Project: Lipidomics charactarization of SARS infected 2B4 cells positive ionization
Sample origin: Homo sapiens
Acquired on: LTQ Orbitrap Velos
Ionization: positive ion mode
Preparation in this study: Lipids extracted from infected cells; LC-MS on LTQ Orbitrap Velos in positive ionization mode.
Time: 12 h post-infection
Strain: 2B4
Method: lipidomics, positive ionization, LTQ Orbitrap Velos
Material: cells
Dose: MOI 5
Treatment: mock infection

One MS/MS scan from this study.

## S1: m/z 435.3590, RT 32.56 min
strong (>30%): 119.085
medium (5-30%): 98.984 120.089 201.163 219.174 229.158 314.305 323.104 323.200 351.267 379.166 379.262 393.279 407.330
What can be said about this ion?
Small ions: 119.085 C9H11+. Candidate ion formulas, none certain: C24H52O4P+ (48% of fragment height).
